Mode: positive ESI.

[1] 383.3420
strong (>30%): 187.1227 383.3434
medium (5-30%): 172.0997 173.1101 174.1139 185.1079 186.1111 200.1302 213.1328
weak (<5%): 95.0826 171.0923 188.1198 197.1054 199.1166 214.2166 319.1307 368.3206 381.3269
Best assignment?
Best ion formula, uncertain: C26H43N2+. This scan alone may not settle the call. Retention 552 s.
Fragment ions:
383.3434 = C26H43N2+ (precursor)
200.1302 = C13H16N2+•
187.1227 = C12H15N2+ (C14H28 lost)
174.1139 = C11H14N2+•
172.0997 = C11H12N2+•

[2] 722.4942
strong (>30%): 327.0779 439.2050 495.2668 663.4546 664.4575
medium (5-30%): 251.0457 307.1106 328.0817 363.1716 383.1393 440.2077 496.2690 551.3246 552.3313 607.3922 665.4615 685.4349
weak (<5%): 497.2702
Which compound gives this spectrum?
Best ion formula, uncertain: C44H69NO5P+. Retention 556 s.
Fragment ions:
663.4546 = C42H64O4P+ (C2H5NO lost)
551.3246 = C34H48O4P+ (C10H21NO lost)
495.2668 = C30H40O4P+
383.1393 = C22H24O4P+
363.1716 = C20H28O4P+
327.0779 = C18H16O4P+
307.1106 = C23H15O+
251.0457 = C12H12O4P+

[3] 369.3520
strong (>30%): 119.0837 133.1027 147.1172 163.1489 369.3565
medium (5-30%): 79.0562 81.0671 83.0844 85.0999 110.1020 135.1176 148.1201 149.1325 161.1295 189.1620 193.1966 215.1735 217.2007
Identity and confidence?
By mass alone: 149.1325 C11H17+, 147.1172 C11H15+. Retention 548 s.

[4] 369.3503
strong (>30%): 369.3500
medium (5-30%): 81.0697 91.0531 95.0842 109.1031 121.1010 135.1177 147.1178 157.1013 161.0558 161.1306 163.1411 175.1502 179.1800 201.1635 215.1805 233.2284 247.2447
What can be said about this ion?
Best ion formula, uncertain: C27H45+. Retention 550 s.

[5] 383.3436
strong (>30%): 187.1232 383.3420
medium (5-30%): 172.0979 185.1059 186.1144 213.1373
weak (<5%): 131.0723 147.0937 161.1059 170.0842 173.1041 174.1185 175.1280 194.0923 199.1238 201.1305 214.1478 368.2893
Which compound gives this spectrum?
Best ion formula, uncertain: C26H43N2+. This scan alone may not settle the call. Retention 554 s.
Fragment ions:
383.3420 = C26H43N2+ (precursor)
213.1373 = C14H17N2+ (C12H26 lost)
187.1232 = C12H15N2+ (C14H28 lost)
186.1144 = C12H14N2+•
185.1059 = C12H13N2+ (C14H30 lost)

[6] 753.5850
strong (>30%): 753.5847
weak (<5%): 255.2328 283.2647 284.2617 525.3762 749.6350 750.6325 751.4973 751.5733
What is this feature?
Best ion formula, uncertain: C44H81O9+. This scan alone may not settle the call. Retention 551 s.

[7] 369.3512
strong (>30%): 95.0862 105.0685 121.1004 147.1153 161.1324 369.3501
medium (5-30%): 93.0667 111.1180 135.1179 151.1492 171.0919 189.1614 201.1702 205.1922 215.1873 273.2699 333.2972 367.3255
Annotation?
Ion formula C27H45+; adduct and structure open. Retention 546 s.

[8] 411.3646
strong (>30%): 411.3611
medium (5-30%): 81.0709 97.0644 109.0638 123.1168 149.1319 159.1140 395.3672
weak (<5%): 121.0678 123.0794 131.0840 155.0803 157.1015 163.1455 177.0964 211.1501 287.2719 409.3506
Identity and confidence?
By mass alone: 157.1015 C12H13+, 149.1319 C11H17+, 123.1168 C9H15+. Retention 548 s.

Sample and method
Species: Homo sapiens
Mass spectrometer: maXis
Preparation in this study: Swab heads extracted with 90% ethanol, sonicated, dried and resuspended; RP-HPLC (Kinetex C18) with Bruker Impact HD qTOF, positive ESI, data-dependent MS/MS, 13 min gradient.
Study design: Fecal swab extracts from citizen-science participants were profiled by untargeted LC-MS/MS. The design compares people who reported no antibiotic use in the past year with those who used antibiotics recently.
Sample: material: feces (swab extract); extract: 90% ethanol; method: RP C18 LC-MS/MS positive, maXis qTOF
Title: AMG 500 antibiotics 09222016
Repository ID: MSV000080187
